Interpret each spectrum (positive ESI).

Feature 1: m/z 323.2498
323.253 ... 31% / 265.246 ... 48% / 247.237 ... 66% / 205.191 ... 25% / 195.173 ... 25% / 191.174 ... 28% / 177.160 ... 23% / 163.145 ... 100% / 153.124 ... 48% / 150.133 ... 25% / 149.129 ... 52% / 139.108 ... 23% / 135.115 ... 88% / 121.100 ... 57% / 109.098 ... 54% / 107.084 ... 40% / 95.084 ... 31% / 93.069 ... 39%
Unknown. It comes off at 620 s.

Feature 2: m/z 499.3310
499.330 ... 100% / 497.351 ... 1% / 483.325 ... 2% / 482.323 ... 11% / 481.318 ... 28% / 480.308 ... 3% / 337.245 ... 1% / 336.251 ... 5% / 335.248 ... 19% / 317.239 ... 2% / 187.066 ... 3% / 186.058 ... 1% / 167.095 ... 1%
Formula candidates: C26H48N2O5P+ (score 0.40, explains 76%). Losses from the precursor: H2O to 481.318. It comes off at 620 s.

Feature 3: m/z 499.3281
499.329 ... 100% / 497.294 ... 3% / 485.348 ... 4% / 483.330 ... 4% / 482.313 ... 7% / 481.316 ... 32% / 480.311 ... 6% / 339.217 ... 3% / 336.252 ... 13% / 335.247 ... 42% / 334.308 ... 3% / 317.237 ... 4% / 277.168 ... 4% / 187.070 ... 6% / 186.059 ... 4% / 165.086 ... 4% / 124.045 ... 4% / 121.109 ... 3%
Formula candidates: C26H48N2O5P+ (score 0.76, explains 77%). Top candidate: [M+H]+ of C26H47N2O5P. Assuming C26H48N2O5P+: peaks explained: 481.316 C26H46N2O4P+, 334.308 C22H40NO+, 277.168 C12H26N2O3P+. Losses from the precursor: H2O to 481.316. It comes off at 623 s.

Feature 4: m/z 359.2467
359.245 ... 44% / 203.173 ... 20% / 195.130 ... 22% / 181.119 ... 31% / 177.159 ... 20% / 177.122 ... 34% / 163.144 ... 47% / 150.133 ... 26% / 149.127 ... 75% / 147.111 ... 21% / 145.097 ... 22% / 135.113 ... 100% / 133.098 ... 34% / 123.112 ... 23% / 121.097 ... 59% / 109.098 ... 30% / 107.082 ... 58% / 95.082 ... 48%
Small ions: 149.127 C6H17N2O2+. It comes off at 625 s.

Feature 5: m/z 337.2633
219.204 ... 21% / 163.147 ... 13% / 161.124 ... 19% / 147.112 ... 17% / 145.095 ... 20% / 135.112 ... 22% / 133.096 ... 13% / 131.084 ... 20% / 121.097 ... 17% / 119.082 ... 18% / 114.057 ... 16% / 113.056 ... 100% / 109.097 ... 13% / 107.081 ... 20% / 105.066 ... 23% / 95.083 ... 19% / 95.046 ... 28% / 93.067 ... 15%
No confident match or formula. It comes off at 629 s.

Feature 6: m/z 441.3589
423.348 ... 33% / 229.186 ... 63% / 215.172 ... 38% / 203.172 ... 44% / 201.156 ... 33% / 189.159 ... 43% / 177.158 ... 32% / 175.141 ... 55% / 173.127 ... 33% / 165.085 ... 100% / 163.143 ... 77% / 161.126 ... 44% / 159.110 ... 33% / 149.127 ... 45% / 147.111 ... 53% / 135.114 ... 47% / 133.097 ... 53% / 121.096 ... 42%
Losses from the precursor: H2O to 423.348. Small ions: 163.143 C7H19N2O2+, 149.127 C6H17N2O2+. It comes off at 631 s.

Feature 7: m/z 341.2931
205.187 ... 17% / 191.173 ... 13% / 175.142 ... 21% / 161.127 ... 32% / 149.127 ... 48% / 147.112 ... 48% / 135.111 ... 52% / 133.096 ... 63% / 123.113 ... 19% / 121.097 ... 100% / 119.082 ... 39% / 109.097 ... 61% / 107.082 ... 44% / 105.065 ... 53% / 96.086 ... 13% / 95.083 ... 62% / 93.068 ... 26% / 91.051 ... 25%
Small ions: 135.111 C5H15N2O2+, 133.096 C5H13N2O2+. It comes off at 635 s.

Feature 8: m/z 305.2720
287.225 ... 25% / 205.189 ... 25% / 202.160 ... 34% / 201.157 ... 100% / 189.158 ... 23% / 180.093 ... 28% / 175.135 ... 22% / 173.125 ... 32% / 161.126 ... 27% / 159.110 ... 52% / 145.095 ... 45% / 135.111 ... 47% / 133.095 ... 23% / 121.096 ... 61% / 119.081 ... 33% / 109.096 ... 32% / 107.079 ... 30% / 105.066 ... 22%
No confident match or formula. It comes off at 635 s.

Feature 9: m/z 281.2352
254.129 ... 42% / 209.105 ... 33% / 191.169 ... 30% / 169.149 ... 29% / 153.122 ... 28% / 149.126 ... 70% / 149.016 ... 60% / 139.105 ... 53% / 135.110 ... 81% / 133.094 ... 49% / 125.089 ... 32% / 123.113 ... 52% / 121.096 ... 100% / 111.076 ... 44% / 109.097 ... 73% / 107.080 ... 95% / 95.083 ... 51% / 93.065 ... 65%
No confident match or formula. It comes off at 640 s.

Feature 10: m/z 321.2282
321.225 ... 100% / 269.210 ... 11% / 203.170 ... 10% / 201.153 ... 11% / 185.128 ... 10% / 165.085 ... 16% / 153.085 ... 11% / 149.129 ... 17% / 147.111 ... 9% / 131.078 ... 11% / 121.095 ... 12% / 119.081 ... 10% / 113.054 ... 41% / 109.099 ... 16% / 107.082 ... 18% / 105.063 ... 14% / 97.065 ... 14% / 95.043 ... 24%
Ion formula probably C16H33O6+. This spectrum alone may not be enough to confirm it. Some main peaks are unassigned, so the spectrum may be mixed. It comes off at 641 s.

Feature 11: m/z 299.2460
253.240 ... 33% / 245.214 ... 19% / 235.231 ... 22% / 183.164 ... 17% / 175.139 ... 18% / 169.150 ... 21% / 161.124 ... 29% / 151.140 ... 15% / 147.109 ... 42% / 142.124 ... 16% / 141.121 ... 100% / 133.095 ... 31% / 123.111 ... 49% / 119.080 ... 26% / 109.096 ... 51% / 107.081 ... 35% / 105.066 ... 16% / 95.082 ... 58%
Losses from the precursor: CH2O2 to 253.240, 3 H2O to 245.214, CH2O2 + H2O to 235.231. It comes off at 641 s.

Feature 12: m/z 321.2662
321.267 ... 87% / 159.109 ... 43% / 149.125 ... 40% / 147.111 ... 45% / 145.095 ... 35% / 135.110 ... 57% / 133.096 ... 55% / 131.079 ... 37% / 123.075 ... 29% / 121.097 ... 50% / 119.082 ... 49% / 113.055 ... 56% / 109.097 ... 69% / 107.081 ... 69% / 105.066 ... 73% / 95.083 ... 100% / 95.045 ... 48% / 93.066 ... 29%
Unassigned. It comes off at 673 s.

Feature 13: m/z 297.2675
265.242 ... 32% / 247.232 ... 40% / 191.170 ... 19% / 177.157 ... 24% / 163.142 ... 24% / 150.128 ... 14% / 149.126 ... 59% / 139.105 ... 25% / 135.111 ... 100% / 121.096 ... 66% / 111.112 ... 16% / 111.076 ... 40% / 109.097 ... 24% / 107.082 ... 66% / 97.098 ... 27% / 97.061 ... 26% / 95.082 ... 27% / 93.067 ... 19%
Losses from the precursor: CH4O to 265.242. It comes off at 717 s.

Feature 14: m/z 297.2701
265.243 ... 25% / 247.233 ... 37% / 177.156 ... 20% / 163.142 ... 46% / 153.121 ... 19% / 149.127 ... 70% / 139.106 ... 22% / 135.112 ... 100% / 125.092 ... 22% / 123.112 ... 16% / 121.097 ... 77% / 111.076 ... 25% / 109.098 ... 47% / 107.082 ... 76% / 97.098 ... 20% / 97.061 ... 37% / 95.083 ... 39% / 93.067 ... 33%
Losses from the precursor: CH4O to 265.243. It comes off at 719 s.

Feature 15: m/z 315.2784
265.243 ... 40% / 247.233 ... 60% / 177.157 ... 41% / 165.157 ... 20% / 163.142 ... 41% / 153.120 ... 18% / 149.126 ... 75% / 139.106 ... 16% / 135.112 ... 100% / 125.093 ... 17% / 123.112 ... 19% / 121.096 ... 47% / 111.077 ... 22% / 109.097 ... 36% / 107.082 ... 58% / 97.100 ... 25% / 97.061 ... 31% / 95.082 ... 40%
Small ions: 97.100 C7H13+. It comes off at 720 s.

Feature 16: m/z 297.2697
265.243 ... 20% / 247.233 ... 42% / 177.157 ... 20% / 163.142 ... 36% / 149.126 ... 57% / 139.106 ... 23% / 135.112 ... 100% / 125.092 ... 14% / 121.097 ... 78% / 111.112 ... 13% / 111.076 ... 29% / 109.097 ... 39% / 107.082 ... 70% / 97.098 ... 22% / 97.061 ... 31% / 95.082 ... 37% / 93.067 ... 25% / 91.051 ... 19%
Losses from the precursor: CH4O to 265.243. It comes off at 720 s.

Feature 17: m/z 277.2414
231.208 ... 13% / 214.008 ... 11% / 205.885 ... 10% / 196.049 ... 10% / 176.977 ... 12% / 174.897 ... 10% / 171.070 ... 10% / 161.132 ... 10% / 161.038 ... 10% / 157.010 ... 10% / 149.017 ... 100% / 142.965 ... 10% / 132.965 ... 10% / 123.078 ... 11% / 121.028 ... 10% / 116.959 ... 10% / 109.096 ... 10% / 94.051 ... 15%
Not annotated. It comes off at 727 s.

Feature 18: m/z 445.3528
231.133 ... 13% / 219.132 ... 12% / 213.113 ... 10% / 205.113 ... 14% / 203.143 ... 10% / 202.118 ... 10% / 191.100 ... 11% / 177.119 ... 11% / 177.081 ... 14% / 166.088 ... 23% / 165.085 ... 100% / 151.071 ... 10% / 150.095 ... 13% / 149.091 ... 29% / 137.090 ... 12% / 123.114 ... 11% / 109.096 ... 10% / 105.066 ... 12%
Small ions: 149.091 C5H13N2O3+. It comes off at 729 s.

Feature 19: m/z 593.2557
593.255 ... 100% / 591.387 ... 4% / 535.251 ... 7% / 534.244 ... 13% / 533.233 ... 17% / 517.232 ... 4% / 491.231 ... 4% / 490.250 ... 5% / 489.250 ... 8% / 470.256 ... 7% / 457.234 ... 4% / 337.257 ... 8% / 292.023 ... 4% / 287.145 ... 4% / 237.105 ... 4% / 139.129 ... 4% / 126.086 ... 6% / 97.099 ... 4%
Ion formula probably C28H42NaO12+. It comes off at 731 s.

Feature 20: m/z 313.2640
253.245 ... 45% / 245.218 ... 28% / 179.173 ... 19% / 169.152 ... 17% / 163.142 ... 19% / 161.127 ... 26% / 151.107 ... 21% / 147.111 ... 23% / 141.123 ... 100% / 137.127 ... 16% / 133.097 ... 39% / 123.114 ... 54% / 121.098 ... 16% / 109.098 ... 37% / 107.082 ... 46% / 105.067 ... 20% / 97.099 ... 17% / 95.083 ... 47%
Unassigned. It comes off at 737 s.

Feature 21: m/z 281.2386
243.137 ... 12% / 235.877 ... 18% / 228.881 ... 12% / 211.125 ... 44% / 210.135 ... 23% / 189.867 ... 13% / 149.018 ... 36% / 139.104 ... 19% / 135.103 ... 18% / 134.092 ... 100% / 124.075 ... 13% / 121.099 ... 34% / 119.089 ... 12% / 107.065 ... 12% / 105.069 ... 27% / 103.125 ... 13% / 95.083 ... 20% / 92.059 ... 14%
No annotation. It comes off at 737 s.

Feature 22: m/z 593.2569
593.255 ... 100% precursor / 591.238 ... 3% / 564.232 ... 3% / 535.255 ... 4% / 534.314 ... 2% / 534.246 ... 9% / 533.237 ... 31% / 492.229 ... 2% / 491.225 ... 2% / 490.242 ... 2% / 470.245 ... 2% / 461.223 ... 3% / 460.217 ... 4% / 459.214 ... 3% / 447.201 ... 2% / 345.170 ... 2% C20H25O5+ / 335.246 ... 2% / 179.180 ... 2% C13H23+
Ion formula probably C28H42NaO12+. Confidence 0.58. It comes off at 738 s.

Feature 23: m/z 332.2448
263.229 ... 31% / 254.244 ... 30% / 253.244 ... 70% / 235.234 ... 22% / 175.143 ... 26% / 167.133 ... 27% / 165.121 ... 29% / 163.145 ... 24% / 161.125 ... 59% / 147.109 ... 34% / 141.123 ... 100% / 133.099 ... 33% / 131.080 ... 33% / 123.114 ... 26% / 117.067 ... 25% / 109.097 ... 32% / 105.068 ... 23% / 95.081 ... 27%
Small ions: 131.080 C5H11N2O2+. It comes off at 745 s.

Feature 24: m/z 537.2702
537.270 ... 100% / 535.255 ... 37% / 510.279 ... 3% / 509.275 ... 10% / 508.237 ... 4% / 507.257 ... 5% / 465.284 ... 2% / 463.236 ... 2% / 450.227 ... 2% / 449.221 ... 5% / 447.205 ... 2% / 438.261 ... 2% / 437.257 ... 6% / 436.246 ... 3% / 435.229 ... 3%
Formula candidates: C29H37N4O6+ (score 0.12, explains 87%). Losses from the precursor: CO to 509.275, CH2O to 507.257. It comes off at 754 s.

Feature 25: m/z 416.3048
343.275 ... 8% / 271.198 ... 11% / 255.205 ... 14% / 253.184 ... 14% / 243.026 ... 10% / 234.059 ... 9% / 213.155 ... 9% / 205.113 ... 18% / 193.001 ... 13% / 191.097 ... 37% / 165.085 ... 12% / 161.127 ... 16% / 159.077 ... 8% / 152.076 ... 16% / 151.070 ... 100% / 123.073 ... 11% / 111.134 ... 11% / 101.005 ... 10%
No annotation. It comes off at 769 s.

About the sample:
The study covers: Homo sapiens, Rattus norvegicus
Acquired on: maXis
Preparation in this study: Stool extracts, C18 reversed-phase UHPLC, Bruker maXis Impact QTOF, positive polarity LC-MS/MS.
Material: stool
Method: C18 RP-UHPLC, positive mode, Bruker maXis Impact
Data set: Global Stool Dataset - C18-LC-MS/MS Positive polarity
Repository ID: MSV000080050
